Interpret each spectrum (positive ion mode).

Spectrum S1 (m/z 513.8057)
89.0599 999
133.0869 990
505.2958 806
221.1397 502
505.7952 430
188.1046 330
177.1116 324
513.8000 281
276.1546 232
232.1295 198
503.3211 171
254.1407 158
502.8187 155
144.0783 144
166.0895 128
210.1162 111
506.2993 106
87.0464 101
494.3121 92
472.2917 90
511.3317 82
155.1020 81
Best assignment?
Small ions: 133.0869 C6H13O3+, 89.0599 C4H9O2+. Commonly read as 133.0869 (polyethylene glycol unit), 89.0599 (polyethylene glycol unit), though other structures fit. No confident formula. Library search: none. Observed at 216 s.

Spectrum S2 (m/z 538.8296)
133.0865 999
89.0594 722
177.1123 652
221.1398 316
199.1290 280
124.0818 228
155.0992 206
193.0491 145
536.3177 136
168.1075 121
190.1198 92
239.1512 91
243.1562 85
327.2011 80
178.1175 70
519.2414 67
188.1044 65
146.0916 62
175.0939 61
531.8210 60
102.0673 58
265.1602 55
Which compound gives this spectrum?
Small ions: 133.0865 C6H13O3+, 89.0594 C4H9O2+. Commonly read as 133.0865 (polyethylene glycol unit), 89.0594 (polyethylene glycol unit), though other structures fit. No confident formula. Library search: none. Observed at 220 s.

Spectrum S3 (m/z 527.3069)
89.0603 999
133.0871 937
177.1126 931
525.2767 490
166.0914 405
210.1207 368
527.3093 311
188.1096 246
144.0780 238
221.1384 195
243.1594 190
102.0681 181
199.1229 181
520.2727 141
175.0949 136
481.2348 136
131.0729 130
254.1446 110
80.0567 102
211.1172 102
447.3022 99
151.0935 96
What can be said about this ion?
Best ion formula, uncertain: C24H47O12+. This scan alone may not settle the call. (p = 0.64). Observed at 219 s.
Peaks:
  89.0603: C4H9O2+
  133.0871: C6H13O3+
  177.1126: C8H17O4+
  211.1172: C8H19O6+
  221.1384: C10H21O5+
  243.1594: C13H23O4+
  527.3093: precursor

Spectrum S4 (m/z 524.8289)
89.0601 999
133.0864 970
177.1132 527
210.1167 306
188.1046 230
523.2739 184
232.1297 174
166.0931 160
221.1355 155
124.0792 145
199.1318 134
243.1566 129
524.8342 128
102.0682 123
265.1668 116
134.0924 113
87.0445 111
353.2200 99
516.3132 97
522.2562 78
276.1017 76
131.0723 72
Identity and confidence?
Small ions: 133.0864 C6H13O3+, 89.0601 C4H9O2+, 87.0445 C4H7O2+. Commonly read as 133.0864 (polyethylene glycol unit), 89.0601 (polyethylene glycol unit), though other structures fit. No confident formula. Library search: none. Observed at 219 s.

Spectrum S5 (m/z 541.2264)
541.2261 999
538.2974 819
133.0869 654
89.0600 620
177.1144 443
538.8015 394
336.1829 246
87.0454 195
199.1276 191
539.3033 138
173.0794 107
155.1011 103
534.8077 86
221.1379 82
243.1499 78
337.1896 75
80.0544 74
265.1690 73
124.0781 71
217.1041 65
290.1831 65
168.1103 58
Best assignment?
Composition C24H38NaO12+; not identified further. This ion alone may not settle the call. Observed at 220 s.

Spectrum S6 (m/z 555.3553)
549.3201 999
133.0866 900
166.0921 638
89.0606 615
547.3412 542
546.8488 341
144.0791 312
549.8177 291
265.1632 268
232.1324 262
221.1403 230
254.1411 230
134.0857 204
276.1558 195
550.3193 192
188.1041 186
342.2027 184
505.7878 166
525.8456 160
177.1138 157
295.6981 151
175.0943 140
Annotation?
Best ion formula, uncertain: C30H51O9+. This scan alone may not settle the call. Much of the strong signal is not assigned to this ion. Observed at 220 s.

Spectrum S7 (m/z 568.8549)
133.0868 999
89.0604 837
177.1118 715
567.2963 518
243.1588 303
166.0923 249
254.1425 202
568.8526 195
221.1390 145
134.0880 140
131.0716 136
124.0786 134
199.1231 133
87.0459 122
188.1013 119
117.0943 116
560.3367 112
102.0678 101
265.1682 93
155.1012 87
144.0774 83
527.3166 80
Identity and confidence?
Small ions: 133.0868 C6H13O3+, 89.0604 C4H9O2+. Commonly read as 133.0868 (polyethylene glycol unit), 89.0604 (polyethylene glycol unit), though other structures fit. No confident formula. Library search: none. Observed at 222 s.

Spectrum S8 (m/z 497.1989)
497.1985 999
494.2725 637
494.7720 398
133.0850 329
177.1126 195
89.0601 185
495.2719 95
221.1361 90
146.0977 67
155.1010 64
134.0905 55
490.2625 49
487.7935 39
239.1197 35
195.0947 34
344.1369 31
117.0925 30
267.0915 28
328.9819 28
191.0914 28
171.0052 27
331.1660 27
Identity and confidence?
Small ions: 146.0977 C10H12N+, 89.0601 C4H9O2+. Commonly read as 89.0601 (polyethylene glycol unit), though other structures fit. No confident formula. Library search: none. Observed at 215 s.

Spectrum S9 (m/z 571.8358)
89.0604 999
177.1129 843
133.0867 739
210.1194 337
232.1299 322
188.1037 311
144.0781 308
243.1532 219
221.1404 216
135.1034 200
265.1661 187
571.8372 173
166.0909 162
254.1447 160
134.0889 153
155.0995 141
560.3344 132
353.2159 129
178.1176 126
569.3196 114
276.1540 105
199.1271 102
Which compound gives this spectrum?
Small ions: 133.0867 C6H13O3+, 89.0604 C4H9O2+. Commonly read as 133.0867 (polyethylene glycol unit), 89.0604 (polyethylene glycol unit), though other structures fit. No confident formula. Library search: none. Observed at 222 s.

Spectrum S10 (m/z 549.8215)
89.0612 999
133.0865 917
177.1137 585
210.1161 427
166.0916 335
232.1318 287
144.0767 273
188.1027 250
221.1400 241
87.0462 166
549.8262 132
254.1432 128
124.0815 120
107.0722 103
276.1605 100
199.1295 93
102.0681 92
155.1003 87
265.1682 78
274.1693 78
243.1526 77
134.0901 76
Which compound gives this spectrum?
Small ions: 144.0767 C5H10N3O2+, 133.0865 C6H13O3+. Commonly read as 133.0865 (polyethylene glycol unit), though other structures fit. No confident formula. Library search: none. Observed at 221 s.

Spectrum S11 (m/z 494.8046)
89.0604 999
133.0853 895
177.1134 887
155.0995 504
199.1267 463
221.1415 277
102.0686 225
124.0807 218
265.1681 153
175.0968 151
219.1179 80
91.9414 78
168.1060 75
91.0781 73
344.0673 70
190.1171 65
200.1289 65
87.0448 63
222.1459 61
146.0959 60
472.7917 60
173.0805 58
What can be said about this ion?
Small ions: 146.0959 C10H12N+, 89.0604 C4H9O2+, 87.0448 C4H7O2+. Commonly read as 89.0604 (polyethylene glycol unit), though other structures fit. No confident formula. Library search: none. Observed at 217 s.

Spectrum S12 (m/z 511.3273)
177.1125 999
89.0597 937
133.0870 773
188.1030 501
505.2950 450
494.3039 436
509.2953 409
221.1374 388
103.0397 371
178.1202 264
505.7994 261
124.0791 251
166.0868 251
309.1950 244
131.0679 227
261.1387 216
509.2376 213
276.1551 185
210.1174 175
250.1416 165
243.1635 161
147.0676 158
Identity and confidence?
Best ion formula, uncertain: C28H47O8+. This scan alone may not settle the call. Observed at 217 s.

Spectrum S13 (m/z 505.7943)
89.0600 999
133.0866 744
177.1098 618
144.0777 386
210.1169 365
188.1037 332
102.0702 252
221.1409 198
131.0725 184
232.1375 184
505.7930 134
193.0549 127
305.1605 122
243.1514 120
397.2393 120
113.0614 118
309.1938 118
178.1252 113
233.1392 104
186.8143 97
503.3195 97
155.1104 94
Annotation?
Small ions: 133.0866 C6H13O3+, 89.0600 C4H9O2+. Commonly read as 133.0866 (polyethylene glycol unit), 89.0600 (polyethylene glycol unit), though other structures fit. No confident formula. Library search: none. Observed at 217 s.

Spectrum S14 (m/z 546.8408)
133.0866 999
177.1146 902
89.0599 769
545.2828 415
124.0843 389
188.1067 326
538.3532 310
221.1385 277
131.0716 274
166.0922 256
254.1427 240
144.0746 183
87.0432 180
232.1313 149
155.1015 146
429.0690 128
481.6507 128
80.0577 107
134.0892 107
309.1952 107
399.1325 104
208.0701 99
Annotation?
Small ions: 133.0866 C6H13O3+, 89.0599 C4H9O2+, 87.0432 C4H7O2+. Commonly read as 133.0866 (polyethylene glycol unit), 89.0599 (polyethylene glycol unit), though other structures fit. No confident formula. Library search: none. Observed at 221 s.

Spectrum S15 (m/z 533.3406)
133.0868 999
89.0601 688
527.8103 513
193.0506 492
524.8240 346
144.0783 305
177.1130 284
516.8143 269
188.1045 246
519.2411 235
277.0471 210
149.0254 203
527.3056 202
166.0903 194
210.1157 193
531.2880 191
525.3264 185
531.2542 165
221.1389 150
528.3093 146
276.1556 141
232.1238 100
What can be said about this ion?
Small ions: 133.0868 C6H13O3+, 89.0601 C4H9O2+. Commonly read as 133.0868 (polyethylene glycol unit), 89.0601 (polyethylene glycol unit), though other structures fit. No confident formula. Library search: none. Observed at 218 s.

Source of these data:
Source: Homo sapiens
MS platform: maXis
Study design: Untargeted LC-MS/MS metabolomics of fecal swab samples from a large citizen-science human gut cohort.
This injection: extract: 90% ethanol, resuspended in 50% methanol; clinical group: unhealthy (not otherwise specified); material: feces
Study: AmericanGut3K dataset
